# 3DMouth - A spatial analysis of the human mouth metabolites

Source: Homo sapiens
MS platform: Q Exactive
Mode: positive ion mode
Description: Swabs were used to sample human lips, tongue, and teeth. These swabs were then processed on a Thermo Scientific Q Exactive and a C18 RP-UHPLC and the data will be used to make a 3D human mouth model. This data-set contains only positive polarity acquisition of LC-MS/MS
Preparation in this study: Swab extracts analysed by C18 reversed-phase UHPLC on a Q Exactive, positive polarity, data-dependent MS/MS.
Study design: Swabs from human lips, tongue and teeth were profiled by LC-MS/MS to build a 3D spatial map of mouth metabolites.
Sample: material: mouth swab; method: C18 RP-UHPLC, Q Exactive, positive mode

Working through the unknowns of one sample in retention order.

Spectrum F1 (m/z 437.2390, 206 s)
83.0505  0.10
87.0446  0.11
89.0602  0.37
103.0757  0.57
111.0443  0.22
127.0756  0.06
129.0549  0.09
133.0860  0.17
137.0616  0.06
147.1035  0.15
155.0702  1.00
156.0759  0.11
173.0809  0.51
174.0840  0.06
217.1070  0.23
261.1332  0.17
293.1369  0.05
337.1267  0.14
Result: Ion C20H37O10+, likely [M+H]+ of C20H36O10; structure open. Estimated probability 0.80.
Annotated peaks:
m/z 261.1332 C12H21O6+ loss of C8H16O4
m/z 217.1070 C10H17O5+
m/z 129.0549 C6H9O3+
m/z 127.0756 C7H11O2+
m/z 111.0443 C6H7O2+
m/z 103.0757 C5H11O2+
m/z 89.0602 C4H9O2+
m/z 87.0446 C4H7O2+
m/z 83.0505 C5H7O+
Structure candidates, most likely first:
O=C1CCCCC(=O)OCCOCCOCCOCCOCCOCCOCCO1 as [M+H]+ (in silico) 0.07
O=C(O)CCCCC(=O)OCCOCCOCCOCCOCCOCCOCCO as [M+H-H2O]+ 0.07
none of these 0.86

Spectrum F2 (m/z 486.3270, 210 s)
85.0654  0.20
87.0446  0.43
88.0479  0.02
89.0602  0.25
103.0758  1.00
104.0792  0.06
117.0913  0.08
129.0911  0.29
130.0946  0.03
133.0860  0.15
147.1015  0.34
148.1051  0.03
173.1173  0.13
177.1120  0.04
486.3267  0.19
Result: Tentatively C=CCOCCOCCOCCOCCOCCOCCOCCOCCOCCOC (C22H44O10, [M+NH4]+). Estimated probability 0.61.
Annotated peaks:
m/z 486.3267 precursor
m/z 177.1120 C8H17O4+
m/z 173.1173 C9H17O3+
m/z 147.1015 C7H15O3+
m/z 129.0911 C7H13O2+
m/z 117.0913 C6H13O2+
m/z 103.0758 C5H11O2+
m/z 89.0602 C4H9O2+
m/z 87.0446 C4H7O2+
m/z 85.0654 C5H9O+
Structure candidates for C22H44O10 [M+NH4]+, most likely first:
C=CCOCCOCCOCCOCCOCCOCCOCCOCCOCCOC 0.61
none of these 0.39

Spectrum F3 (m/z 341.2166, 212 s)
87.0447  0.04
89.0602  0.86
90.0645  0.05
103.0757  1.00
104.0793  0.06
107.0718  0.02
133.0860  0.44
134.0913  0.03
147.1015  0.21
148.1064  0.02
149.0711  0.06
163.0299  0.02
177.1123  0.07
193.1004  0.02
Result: [M+H]+ of C15H32O8; a weak lead is COCCOCCOCCOCCOCCOCCOCCO or something close to it. Estimated probability 0.52.
Annotated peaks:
m/z 177.1123 C8H17O4+ loss of C7H16O4
m/z 147.1015 C7H15O3+ loss of C8H18O5
m/z 103.0757 C5H11O2+
m/z 89.0602 C4H9O2+
Structure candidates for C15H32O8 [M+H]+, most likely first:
COCCOCCOCCOCCOCCOCCOCCO 0.50
none of these 0.50

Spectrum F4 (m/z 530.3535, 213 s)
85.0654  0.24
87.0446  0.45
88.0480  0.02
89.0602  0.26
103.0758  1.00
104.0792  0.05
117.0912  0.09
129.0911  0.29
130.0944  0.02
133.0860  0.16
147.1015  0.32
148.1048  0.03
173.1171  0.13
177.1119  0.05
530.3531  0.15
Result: Tentatively C=CCOCCOCCOCCOCCOCCOCCOCCOCCOCCOCCOC (C24H48O11, [M+NH4]+). Estimated probability 0.53.
Annotated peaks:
m/z 530.3531 precursor
m/z 177.1119 C8H17O4+
m/z 173.1171 C9H17O3+
m/z 147.1015 C7H15O3+
m/z 129.0911 C7H13O2+
m/z 117.0912 C6H13O2+
m/z 103.0758 C5H11O2+
m/z 89.0602 C4H9O2+
m/z 87.0446 C4H7O2+
m/z 85.0654 C5H9O+
Structure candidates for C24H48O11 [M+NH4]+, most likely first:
C=CCOCCOCCOCCOCCOCCOCCOCCOCCOCCOCCOC 0.53
C=COCCCOCCOCCOCCOCCOCCOCCOCCOCCOCCOC 0.03
none of these 0.44

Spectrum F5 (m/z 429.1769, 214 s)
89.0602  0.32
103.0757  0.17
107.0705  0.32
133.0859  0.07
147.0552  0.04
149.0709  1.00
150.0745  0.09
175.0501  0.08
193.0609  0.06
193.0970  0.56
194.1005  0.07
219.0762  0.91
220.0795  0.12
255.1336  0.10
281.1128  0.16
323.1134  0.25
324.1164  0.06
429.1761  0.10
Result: Best ion formula, uncertain: C21H25N4O6+. Estimated probability 0.56.
Annotated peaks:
m/z 429.1761 precursor
m/z 323.1134 C17H15N4O3+ loss of C4H10O3
m/z 281.1128 C13H17N2O5+ loss of C8H8N2O
m/z 255.1336 C12H19N2O4+ loss of C9H6N2O2
m/z 219.0762 C11H11N2O3+
m/z 193.0970 C10H13N2O2+
m/z 193.0609 C9H9N2O3+
m/z 175.0501 C9H7N2O2+
m/z 149.0709 C8H9N2O+
m/z 147.0552 C8H7N2O+
m/z 107.0705 C4H11O3+
m/z 103.0757 C5H11O2+
Structure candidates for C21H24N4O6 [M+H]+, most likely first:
Cc1ccc(NC(=O)Nc2ccc(C)c(NC(=O)OCCOCCO)c2)cc1N=C=O (in silico) 0.14
none of these 0.86

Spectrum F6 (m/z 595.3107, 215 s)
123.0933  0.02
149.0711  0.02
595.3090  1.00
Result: Best ion formula, uncertain: C26H52KO12+. Another ion of the same compound would help confirm this.

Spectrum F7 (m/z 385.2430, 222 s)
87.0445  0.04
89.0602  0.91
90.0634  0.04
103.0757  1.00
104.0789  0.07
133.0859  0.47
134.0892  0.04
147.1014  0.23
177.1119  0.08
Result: Tentatively COCCOCCOCCOCCOCCOCCOCCOCCO (C17H36O9, [M+H]+). Estimated probability 0.53.
Annotated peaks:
m/z 177.1119 C8H17O4+
m/z 147.1014 C7H15O3+
m/z 103.0757 C5H11O2+
m/z 89.0602 C4H9O2+
m/z 87.0445 C4H7O2+
Structure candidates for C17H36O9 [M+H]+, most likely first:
COCCOCCOCCOCCOCCOCCOCCOCCO 0.53
none of these 0.47

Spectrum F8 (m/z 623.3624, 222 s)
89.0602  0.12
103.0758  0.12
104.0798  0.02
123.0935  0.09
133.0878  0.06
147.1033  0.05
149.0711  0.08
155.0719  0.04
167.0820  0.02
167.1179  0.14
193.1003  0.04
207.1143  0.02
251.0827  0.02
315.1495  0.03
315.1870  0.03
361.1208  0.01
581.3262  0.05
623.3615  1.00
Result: The ion is C28H56NaO13+. Another ion of the same compound would help confirm this.
